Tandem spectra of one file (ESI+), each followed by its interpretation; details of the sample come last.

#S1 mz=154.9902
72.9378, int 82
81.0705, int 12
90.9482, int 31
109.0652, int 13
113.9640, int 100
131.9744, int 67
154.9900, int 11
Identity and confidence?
Likely inorganic or metal-containing ion. (p = 0.80). RT = 10.4 min

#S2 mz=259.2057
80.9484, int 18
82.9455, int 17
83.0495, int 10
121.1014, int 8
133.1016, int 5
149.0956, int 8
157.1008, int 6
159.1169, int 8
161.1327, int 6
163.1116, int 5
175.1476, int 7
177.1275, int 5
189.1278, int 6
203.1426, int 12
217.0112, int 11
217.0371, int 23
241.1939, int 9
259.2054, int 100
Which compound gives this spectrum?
The ion is C18H27O+. This scan alone may not settle the call. RT = 10.3 min

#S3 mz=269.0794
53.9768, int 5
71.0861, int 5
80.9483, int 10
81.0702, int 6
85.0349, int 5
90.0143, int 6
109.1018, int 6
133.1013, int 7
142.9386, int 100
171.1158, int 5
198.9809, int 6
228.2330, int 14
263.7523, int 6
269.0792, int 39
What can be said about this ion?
Low-mass fragments fit 133.1013 C10H13+, 109.1018 C8H13+, 81.0702 C6H9+, 71.0861 C5H11+. RT = 10.3 min

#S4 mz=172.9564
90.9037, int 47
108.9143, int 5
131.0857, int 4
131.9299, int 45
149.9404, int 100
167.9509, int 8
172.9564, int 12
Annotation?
Likely inorganic or metal-containing ion. (p = 0.80). RT = 10.4 min

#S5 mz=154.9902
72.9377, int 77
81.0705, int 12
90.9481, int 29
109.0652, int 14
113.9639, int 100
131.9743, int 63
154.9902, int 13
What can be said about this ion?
Likely inorganic or metal-containing ion. (p = 0.80). RT = 10.5 min

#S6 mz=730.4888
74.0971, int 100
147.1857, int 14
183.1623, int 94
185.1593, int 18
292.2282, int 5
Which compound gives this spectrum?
Formula candidates: C42H68NO9+ (score 0.51, explains 64%). If right, neutral C42H67NO9, [M+H]+. Under C42H68NO9+: fragments: 292.2282 C18H30NO2+, 74.0971 C4H12N+. RT = 10.3 min

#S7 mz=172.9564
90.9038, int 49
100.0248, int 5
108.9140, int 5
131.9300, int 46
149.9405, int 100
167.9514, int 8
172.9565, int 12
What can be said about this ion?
Likely inorganic or metal-containing ion. (p = 0.80). RT = 10.5 min

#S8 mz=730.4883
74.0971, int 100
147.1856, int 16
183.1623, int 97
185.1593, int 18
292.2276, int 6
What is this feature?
Formula candidates: C42H68NO9+ (score 0.52, explains 63%). If right, neutral C42H67NO9, [M+H]+. Under C42H68NO9+: main product ions: 292.2276 C18H30NO2+, 74.0971 C4H12N+. RT = 10.6 min

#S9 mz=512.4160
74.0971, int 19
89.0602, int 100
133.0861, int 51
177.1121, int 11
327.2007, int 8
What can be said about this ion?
Tentatively Dodecylheptaglycol, CCCCCCCCCCCCOCCOCCOCCOCCOCCOCCOCCO or a related isomer (C26H54O8, [M+NH4]+). Class: Organooxygen compounds. (p = 0.57). RT = 10.4 min.
Structure candidates for C26H54O8 [M+NH4]+, most likely first: Dodecylheptaglycol, CCCCCCCCCCCCOCCOCCOCCOCCOCCOCCOCCO: 0.57 | other: 0.43
Assigned peaks: m/z 89.0602 C4H9O2+ | m/z 133.0861 C6H13O3+ | m/z 177.1121 C8H17O4+

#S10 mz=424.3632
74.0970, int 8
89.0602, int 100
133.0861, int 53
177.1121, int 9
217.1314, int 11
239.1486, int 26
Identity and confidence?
[M+NH4]+ of C22H46O6; probably Laureth-5, CCCCCCCCCCCCOCCOCCOCCOCCOCCO or a near isomer. (p = 0.76). RT = 10.4 min.
Structure candidates for C22H46O6 [M+NH4]+, most likely first: Laureth-5, CCCCCCCCCCCCOCCOCCOCCOCCOCCO: 0.48 | CCCCCCCCCCC(C)OCCOCCOCCOCCOCCO: 0.17 | CCCCCCCCCC(CC)OCCOCCOCCOCCOCCO: 0.09 | CCCCCCCC(CCCC)OCCOCCOCCOCCOCCO: 0.04 | other: 0.22

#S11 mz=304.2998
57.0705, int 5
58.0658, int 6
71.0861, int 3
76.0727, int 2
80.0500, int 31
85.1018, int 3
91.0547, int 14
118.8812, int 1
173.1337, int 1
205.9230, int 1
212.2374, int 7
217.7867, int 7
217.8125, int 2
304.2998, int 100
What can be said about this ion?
Tentatively Benzododecinium, CCCCCCCCCCCC[N+](C)(C)Cc1ccccc1 or a related isomer (C21H38N, [M]+). (p = 0.69). RT = 10.5 min.
Structure candidates for C21H38N [M]+, most likely first: Benzododecinium, CCCCCCCCCCCC[N+](C)(C)Cc1ccccc1: 0.69 | Cetylpyridinium, CCCCCCCCCCCCCCCC[n+]1ccccc1: 0.06 | other: 0.25
Assigned peaks: m/z 57.0705 C4H9+ | m/z 58.0658 C3H8N+ | m/z 71.0861 C5H11+ | m/z 80.0500 C5H6N+ | m/z 85.1018 C6H13+ | m/z 91.0547 C7H7+ | m/z 212.2374 C14H30N+ (C7H8 lost) | m/z 304.2998 precursor

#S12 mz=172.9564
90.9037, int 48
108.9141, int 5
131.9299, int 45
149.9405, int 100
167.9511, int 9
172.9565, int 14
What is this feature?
Likely inorganic or metal-containing ion. (p = 0.80). RT = 10.3 min

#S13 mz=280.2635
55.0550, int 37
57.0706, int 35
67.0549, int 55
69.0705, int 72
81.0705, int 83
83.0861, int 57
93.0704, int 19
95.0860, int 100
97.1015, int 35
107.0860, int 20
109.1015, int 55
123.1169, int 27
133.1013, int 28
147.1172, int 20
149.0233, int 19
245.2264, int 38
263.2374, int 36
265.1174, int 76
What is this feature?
A weak lead: FA 18:2 amide, C18H33NO, [M+H]+. (p = 0.66). RT = 10.3 min.
Assigned peaks: m/z 55.0550 C4H7+ | m/z 57.0706 C4H9+ | m/z 67.0549 C5H7+ | m/z 69.0705 C5H9+ | m/z 81.0705 C6H9+ (C12H25NO lost) | m/z 83.0861 C6H11+ (C12H23NO lost) | m/z 93.0704 C7H9+ (C11H25NO lost) | m/z 95.0860 C7H11+ (C11H23NO lost) | m/z 97.1015 C7H13+ (C11H21NO lost) | m/z 107.0860 C8H11+ (C10H23NO lost) | m/z 109.1015 C8H13+ (C10H21NO lost) | m/z 123.1169 C9H15+ (C9H19NO lost) | m/z 133.1013 C10H13+ (C8H21NO lost) | m/z 147.1172 C11H15+ (C7H19NO lost) | m/z 245.2264 C18H29+ (H2O + NH3 lost) | m/z 263.2374 C18H31O+ (NH3 lost)

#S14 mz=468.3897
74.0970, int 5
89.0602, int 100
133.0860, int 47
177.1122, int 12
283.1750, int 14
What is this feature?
Likely formula C24H50O7 ([M+NH4]+, ion C24H54NO7+). (p = 0.84). RT = 10.4 min.
Structure candidates for C24H50O7 [M+NH4]+, most likely first: Hexaethylene glycol monododecyl ether, CCCCCCCCCCCCOCCOCCOCCOCCOCCOCCO: 0.38 | CCCCCCCCCCC(C)OCCOCCOCCOCCOCCOCCO (in silico): 0.05 | other: 0.57
Assigned peaks: m/z 283.1750 C12H27O7+ (C12H27N lost)

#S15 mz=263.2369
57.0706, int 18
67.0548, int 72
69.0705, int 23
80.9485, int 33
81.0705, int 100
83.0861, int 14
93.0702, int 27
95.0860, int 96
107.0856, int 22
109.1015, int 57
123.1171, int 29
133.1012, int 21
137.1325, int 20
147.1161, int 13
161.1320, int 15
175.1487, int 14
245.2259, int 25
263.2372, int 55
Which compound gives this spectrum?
The ion is C18H31O+. Class: Fatty Acyls. (p = 1.00). RT = 10.6 min.
Assigned peaks: m/z 57.0706 C4H9+ | m/z 67.0548 C5H7+ (C13H24O lost) | m/z 69.0705 C5H9+ (C13H22O lost) | m/z 81.0705 C6H9+ (C12H22O lost) | m/z 83.0861 C6H11+ (C12H20O lost) | m/z 93.0702 C7H9+ (C11H22O lost) | m/z 95.0860 C7H11+ (C11H20O lost) | m/z 107.0856 C8H11+ (C10H20O lost) | m/z 109.1015 C8H13+ (C10H18O lost) | m/z 123.1171 C9H15+ (C9H16O lost) | m/z 133.1012 C10H13+ (C8H18O lost) | m/z 137.1325 C10H17+ (C8H14O lost) | m/z 161.1320 C12H17+ (C6H14O lost) | m/z 175.1487 C13H19+ (C5H12O lost) | m/z 263.2372 precursor

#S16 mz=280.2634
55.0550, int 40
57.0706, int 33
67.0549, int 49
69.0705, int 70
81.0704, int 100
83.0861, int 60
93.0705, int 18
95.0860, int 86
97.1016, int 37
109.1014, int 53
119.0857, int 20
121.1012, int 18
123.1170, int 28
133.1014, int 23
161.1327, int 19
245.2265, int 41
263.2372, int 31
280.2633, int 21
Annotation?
A weak lead: FA 18:2 amide, C18H33NO, [M+H]+. (p = 0.66). RT = 10.7 min.
Assigned peaks: m/z 55.0550 C4H7+ | m/z 57.0706 C4H9+ | m/z 67.0549 C5H7+ | m/z 69.0705 C5H9+ | m/z 81.0704 C6H9+ (C12H25NO lost) | m/z 83.0861 C6H11+ (C12H23NO lost) | m/z 93.0705 C7H9+ (C11H25NO lost) | m/z 95.0860 C7H11+ (C11H23NO lost) | m/z 97.1016 C7H13+ (C11H21NO lost) | m/z 109.1014 C8H13+ (C10H21NO lost) | m/z 119.0857 C9H11+ (C9H23NO lost) | m/z 121.1012 C9H13+ (C9H21NO lost) | m/z 123.1170 C9H15+ (C9H19NO lost) | m/z 133.1014 C10H13+ (C8H21NO lost) | m/z 245.2265 C18H29+ (H2O + NH3 lost) | m/z 263.2372 C18H31O+ (NH3 lost) | m/z 280.2633 precursor

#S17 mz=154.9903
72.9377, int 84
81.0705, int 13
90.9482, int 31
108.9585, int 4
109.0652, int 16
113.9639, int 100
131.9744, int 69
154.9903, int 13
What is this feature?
Likely inorganic or metal-containing ion. (p = 0.80). RT = 10.3 min

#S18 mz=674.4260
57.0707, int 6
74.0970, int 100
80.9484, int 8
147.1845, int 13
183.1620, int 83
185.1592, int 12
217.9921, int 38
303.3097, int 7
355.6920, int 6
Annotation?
Low-mass fragments fit 74.0970 C4H12N+. Formula candidates: C36H61NNaO9+ (score 0.09, explains 59%). RT = 10.6 min

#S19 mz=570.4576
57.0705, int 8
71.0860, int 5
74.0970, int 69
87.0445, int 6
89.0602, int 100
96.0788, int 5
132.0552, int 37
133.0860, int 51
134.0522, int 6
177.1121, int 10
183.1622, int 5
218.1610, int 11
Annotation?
Ion formula probably C29H64NO9+. Class: Organooxygen compounds. (p = 0.83). RT = 10.7 min.
Assigned peaks: m/z 57.0705 C4H9+ | m/z 71.0860 C5H11+ | m/z 87.0445 C4H7O2+ | m/z 89.0602 C4H9O2+ | m/z 133.0860 C6H13O3+ | m/z 177.1121 C8H17O4+

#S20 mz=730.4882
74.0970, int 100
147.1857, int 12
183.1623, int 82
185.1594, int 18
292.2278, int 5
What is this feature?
Low-mass fragments fit 74.0970 C4H12N+. Formula candidates: C42H68NO9+ (score 0.34, explains 63%). RT = 10.7 min

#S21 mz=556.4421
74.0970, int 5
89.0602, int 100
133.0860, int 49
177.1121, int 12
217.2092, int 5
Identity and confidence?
[M+NH4]+ of C28H58O9; probably Octaethylene glycol monododecyl ether, CCCCCCCCCCCCOCCOCCOCCOCCOCCOCCOCCOCCO or a near isomer. Class: Organooxygen compounds. (p = 0.71). RT = 10.3 min.
Structure candidates for C28H58O9 [M+NH4]+, most likely first: Octaethylene glycol monododecyl ether, CCCCCCCCCCCCOCCOCCOCCOCCOCCOCCOCCOCCO: 0.71 | other: 0.29
Assigned peaks: m/z 89.0602 C4H9O2+ | m/z 133.0860 C6H13O3+ | m/z 177.1121 C8H17O4+

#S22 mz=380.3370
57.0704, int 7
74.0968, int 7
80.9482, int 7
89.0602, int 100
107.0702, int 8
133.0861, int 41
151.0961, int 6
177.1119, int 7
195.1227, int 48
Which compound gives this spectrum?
Tentatively 3,6,9,12-Tetraoxatetracosan-1-ol, CCCCCCCCCCCCOCCOCCOCCOCCO or a related isomer (C20H42O5, [M+NH4]+). Class: Organooxygen compounds. (p = 0.68). RT = 10.4 min.
Structure candidates for C20H42O5 [M+NH4]+, most likely first: 3,6,9,12-Tetraoxatetracosan-1-ol, CCCCCCCCCCCCOCCOCCOCCOCCO: 0.68 | 2-[2-[2-(2-dodecan-2-yloxyethoxy)ethoxy]ethoxy]ethanol, CCCCCCCCCCC(C)OCCOCCOCCOCCO: 0.09 | 2-[2-[2-(2-dodecan-3-yloxyethoxy)ethoxy]ethoxy]ethanol, CCCCCCCCCC(CC)OCCOCCOCCOCCO: 0.06 | other: 0.17
Assigned peaks: m/z 57.0704 C4H9+ | m/z 107.0702 C4H11O3+ | m/z 151.0961 C6H15O4+ | m/z 195.1227 C8H19O5+ (C12H27N lost)

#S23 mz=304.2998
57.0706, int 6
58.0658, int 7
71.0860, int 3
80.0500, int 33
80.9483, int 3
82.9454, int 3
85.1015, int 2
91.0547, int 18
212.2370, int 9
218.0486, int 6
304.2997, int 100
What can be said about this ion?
Tentatively Benzododecinium, CCCCCCCCCCCC[N+](C)(C)Cc1ccccc1 or a related isomer (C21H38N, [M]+). (p = 0.70). RT = 10.6 min.
Structure candidates for C21H38N [M]+, most likely first: Benzododecinium, CCCCCCCCCCCC[N+](C)(C)Cc1ccccc1: 0.70 | Cetylpyridinium, CCCCCCCCCCCCCCCC[n+]1ccccc1: 0.06 | other: 0.24
Assigned peaks: m/z 57.0706 C4H9+ | m/z 58.0658 C3H8N+ | m/z 71.0860 C5H11+ | m/z 80.0500 C5H6N+ | m/z 85.1015 C6H13+ | m/z 91.0547 C7H7+ | m/z 212.2370 C14H30N+ (C7H8 lost) | m/z 304.2997 precursor

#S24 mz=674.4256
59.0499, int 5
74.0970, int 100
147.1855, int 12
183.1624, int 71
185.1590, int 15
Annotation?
Low-mass fragments fit 74.0970 C4H12N+. Formula candidates: C38H60NO9+ (score 0.27, explains 54%); C36H61NNaO9+ (score 0.09, explains 59%). RT = 10.7 min

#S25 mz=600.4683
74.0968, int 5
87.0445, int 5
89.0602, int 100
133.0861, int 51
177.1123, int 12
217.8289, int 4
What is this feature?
[M+NH4]+ of C30H62O10; probably Polidocanol, CCCCCCCCCCCCOCCOCCOCCOCCOCCOCCOCCOCCOCCO or a near isomer. Class: Organooxygen compounds. (p = 0.88). RT = 10.3 min.
Structure candidates for C30H62O10 [M+NH4]+, most likely first: Polidocanol, CCCCCCCCCCCCOCCOCCOCCOCCOCCOCCOCCOCCOCCO: 0.88 | other: 0.12
Assigned peaks: m/z 87.0445 C4H7O2+ | m/z 89.0602 C4H9O2+ | m/z 133.0861 C6H13O3+ | m/z 177.1123 C8H17O4+

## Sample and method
Source given for the study: environmental samples
MS platform: Q Exactive
Method: LC-MS/MS positive mode, Q Exactive
Material: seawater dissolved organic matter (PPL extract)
Setting: CTD cast seawater
Study: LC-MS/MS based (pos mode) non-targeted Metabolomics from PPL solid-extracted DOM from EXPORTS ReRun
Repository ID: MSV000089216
